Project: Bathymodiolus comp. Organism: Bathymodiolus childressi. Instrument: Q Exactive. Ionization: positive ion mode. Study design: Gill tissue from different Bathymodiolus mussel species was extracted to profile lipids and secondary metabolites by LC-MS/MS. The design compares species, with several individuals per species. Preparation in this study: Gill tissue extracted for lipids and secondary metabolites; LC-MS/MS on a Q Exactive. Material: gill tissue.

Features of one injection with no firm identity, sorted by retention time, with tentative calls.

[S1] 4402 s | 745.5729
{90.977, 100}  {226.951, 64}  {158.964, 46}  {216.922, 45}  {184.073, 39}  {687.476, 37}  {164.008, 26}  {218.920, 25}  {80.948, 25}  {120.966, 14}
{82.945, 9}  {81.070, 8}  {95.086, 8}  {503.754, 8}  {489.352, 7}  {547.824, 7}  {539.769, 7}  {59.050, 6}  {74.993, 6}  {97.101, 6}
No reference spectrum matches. Formula: undetermined. Fragments with one fitting formula: 97.101 C7H13+, 95.086 C7H11+, 81.070 C6H9+, 59.050 C3H7O+.

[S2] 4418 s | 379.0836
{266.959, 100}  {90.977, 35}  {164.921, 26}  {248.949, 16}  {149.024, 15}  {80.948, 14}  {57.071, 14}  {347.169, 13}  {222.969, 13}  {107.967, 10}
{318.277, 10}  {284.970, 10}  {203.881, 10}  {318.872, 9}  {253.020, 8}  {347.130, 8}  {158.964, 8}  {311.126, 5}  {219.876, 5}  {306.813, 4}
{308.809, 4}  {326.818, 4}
Probably not a sample metabolite as such: iron adduct ion, FeC9H27N2O8S+. (p = 0.53)

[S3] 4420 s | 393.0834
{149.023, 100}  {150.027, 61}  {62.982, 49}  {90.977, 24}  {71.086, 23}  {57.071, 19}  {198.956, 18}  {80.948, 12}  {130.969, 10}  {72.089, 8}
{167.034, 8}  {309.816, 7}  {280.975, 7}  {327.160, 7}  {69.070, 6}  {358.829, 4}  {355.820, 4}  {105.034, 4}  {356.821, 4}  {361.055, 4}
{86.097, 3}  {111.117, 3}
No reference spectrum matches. Formula: undetermined. Fragments with one fitting formula: 71.086 C5H11+, 69.070 C5H9+, 57.071 C4H9+.

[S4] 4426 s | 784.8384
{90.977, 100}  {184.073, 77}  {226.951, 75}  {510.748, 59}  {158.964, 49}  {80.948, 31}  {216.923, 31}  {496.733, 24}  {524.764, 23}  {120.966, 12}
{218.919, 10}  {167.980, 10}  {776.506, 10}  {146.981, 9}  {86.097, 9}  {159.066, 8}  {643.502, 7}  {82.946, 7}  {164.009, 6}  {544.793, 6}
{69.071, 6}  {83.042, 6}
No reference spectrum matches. Formula: undetermined. Fragments with one fitting formula: 159.066 C7H11O4+, 69.071 C5H9+.

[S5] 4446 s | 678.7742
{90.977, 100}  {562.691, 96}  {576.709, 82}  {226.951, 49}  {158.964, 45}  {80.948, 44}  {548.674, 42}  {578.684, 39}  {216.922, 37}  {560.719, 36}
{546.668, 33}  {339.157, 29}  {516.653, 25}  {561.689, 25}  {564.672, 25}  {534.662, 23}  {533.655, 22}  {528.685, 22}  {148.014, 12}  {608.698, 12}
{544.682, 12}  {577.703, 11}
Reads as inorganic or metal-containing ion. (p = 0.80)

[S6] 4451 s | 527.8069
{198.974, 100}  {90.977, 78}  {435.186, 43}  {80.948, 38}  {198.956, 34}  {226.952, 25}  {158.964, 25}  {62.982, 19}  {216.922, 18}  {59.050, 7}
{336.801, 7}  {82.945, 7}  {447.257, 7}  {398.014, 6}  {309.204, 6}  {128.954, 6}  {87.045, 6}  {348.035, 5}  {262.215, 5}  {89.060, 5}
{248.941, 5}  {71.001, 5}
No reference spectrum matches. Formula: undetermined. Fragments with one fitting formula: 89.060 C4H9O2+, 87.045 C4H7O2+, 59.050 C3H7O+.

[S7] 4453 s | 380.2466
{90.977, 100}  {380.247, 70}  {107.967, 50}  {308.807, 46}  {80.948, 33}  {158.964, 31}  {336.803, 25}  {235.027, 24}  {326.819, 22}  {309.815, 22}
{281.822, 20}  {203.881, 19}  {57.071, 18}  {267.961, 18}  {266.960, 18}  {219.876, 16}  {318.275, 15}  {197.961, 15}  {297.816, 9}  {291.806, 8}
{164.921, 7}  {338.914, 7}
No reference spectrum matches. Formula: undetermined. Fragments with one fitting formula: 57.071 C4H9+.

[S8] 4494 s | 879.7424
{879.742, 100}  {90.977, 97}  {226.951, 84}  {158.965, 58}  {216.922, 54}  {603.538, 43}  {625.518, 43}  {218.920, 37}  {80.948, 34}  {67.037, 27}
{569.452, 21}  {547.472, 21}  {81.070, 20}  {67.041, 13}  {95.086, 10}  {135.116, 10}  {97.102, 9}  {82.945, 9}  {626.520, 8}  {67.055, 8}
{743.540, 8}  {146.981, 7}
Ion formula C55H100NaO6+; adduct and structure open. Much of the strong signal is not assigned to this ion.

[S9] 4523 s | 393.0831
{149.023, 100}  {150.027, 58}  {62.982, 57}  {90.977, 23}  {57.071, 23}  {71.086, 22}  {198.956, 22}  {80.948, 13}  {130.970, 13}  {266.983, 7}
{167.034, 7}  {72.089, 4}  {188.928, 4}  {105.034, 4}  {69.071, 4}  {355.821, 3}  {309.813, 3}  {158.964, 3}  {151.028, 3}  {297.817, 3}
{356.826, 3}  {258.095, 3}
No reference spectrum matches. Formula: undetermined. Fragments with one fitting formula: 71.086 C5H11+, 57.071 C4H9+.

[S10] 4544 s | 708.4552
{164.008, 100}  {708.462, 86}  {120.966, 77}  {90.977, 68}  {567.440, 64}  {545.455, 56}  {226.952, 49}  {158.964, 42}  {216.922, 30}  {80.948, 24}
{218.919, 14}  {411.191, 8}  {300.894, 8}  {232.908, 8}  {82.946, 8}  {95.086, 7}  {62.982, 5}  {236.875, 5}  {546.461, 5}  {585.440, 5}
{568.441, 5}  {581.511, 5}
Likely formula C37H68NO8P ([M+Na]+, ion C37H68NNaO8P+).

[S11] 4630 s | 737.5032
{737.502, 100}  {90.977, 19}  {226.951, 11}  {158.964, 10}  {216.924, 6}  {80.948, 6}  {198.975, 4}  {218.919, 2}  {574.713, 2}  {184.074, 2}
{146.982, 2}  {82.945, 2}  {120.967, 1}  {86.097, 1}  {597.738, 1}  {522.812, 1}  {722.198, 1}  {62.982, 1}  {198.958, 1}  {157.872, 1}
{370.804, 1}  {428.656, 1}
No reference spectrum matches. Formula: undetermined. Fragments with one fitting formula: 86.097 C5H12N+.

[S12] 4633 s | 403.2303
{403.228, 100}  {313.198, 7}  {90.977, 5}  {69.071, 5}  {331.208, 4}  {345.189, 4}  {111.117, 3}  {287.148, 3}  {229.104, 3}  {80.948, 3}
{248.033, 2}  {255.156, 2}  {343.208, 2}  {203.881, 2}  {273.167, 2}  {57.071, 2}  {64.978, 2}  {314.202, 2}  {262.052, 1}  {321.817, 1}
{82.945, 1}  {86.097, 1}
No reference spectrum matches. Formula: undetermined. Fragments with one fitting formula: 111.117 C8H15+, 86.097 C5H12N+, 69.071 C5H9+, 57.071 C4H9+.

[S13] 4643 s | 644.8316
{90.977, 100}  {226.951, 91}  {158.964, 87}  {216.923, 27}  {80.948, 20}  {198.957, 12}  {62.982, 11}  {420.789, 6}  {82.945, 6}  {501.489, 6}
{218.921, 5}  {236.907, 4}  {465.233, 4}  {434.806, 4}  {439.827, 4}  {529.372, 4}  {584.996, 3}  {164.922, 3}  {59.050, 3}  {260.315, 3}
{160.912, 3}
Reads as inorganic or metal-containing ion. (p = 0.80)

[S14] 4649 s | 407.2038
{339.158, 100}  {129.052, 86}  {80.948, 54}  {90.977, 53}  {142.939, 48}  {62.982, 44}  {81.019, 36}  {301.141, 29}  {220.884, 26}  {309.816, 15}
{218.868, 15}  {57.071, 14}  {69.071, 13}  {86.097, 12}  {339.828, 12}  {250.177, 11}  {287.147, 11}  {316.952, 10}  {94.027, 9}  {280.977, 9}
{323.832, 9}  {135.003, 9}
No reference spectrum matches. Formula: undetermined. Fragments with one fitting formula: 86.097 C5H12N+, 69.071 C5H9+, 57.071 C4H9+.

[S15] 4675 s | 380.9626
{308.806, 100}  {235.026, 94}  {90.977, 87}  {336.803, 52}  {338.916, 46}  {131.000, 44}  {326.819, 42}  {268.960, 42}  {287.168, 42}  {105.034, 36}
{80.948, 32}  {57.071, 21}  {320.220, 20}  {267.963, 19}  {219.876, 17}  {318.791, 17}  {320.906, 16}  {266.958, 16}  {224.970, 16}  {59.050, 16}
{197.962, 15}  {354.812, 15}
Reads as inorganic or metal-containing ion. (p = 0.80)

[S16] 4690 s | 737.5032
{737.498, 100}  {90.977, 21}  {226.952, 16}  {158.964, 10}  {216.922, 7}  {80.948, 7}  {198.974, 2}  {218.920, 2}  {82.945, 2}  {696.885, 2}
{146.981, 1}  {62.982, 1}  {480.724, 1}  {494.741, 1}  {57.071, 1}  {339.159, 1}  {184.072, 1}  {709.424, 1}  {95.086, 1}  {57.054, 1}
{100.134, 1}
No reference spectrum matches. Formula: undetermined. Fragments with one fitting formula: 95.086 C7H11+, 57.071 C4H9+.

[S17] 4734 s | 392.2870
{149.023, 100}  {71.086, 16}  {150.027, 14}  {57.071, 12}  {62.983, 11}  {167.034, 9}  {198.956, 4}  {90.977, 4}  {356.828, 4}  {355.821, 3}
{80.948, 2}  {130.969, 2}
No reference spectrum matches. Formula: undetermined. Fragments with one fitting formula: 149.023 C8H5O3+, 71.086 C5H11+.

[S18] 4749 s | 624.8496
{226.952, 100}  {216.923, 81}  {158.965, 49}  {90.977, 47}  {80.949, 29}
Reads as inorganic or metal-containing ion. (p = 0.80)

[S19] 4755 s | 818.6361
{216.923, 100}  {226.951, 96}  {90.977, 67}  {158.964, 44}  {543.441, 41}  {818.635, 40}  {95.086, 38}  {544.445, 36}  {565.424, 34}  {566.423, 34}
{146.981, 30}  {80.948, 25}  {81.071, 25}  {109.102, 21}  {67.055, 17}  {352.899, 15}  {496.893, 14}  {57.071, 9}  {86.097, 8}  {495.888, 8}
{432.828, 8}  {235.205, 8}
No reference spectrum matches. Formula: undetermined. Fragments with one fitting formula: 109.102 C8H13+, 95.086 C7H11+, 86.097 C5H12N+, 81.071 C6H9+, 67.055 C5H7+.

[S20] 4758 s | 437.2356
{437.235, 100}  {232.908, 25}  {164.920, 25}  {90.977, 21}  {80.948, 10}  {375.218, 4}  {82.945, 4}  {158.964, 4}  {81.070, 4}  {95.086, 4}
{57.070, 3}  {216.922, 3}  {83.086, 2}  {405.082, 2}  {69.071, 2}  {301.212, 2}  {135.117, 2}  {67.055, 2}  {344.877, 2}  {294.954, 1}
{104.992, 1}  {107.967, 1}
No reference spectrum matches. Formula: undetermined. Fragments with one fitting formula: 95.086 C7H11+, 83.086 C6H11+, 81.070 C6H9+, 69.071 C5H9+, 67.055 C5H7+, 57.070 C4H9+.

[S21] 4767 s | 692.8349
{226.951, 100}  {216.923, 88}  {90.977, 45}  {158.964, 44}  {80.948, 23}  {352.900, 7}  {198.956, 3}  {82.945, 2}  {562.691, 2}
Reads as inorganic or metal-containing ion. (p = 0.80)

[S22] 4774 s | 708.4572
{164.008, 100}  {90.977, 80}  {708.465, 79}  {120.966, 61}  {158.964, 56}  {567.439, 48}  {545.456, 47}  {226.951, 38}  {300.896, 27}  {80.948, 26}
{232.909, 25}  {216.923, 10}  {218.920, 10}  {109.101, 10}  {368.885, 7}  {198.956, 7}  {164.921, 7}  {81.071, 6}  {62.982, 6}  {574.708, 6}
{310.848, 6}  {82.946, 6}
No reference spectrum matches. Formula: undetermined. Precursor loses C2H8NO4P to 567.439. Fragments with one fitting formula: 109.101 C8H13+, 81.071 C6H9+.
